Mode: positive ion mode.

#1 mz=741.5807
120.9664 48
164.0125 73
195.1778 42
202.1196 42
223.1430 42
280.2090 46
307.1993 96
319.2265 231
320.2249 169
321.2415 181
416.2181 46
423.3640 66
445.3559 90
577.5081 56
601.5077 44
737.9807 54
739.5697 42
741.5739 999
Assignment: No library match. Formula: undetermined. Retention 680 s.

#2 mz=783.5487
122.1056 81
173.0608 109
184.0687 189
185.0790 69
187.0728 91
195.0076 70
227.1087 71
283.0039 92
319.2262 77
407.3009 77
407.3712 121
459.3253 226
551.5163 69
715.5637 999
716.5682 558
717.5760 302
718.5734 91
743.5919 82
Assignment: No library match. Formula: undetermined. Retention 724 s.

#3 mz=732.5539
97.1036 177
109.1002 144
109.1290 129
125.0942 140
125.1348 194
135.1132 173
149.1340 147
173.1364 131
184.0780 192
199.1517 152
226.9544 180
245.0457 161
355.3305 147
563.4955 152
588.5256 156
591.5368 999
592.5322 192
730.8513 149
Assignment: Ion formula probably C40H79NO8P+. Retention 732 s.

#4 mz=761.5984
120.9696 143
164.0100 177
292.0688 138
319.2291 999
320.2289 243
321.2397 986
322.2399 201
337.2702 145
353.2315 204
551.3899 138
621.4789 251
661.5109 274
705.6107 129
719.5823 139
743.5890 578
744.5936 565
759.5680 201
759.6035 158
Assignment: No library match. Formula: undetermined. Neutral losses: H2O to 743.5890. Retention 715 s.

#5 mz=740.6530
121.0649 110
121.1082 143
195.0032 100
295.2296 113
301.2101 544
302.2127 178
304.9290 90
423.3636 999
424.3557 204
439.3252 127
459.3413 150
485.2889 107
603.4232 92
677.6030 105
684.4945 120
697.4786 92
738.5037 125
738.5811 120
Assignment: Ion formula probably C48H86NO4+. Retention 665 s.

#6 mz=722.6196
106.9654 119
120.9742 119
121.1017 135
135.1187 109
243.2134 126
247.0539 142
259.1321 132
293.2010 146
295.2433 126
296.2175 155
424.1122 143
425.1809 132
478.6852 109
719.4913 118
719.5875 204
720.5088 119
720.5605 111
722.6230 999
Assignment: Ion formula probably C42H85NNaO6+. This ion alone may not settle the call. Retention 698 s.

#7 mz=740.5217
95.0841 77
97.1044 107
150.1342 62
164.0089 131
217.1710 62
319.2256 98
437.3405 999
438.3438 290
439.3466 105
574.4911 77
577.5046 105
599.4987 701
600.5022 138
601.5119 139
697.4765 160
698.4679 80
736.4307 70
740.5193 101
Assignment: A weak lead: PE 36:4, C41H74NO8P, [M+H]+. Estimated probability 0.68. Retention 728 s.

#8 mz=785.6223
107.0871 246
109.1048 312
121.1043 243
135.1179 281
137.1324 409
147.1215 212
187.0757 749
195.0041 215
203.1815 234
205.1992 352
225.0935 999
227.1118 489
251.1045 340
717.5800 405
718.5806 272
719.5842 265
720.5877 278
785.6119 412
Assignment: Ion formula probably C56H81O2+. Some main peaks are unassigned, so the spectrum may be mixed. Retention 704 s.

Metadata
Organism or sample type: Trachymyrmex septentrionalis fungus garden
Mass spectrometer: maXis
Sample metadata: material: fungus garden; extract: DCM:MeOH 2:1; method: C18 UHPLC, maXis Q-TOF ESI
Title: 20180213 NSF FGA metadata MassIVE
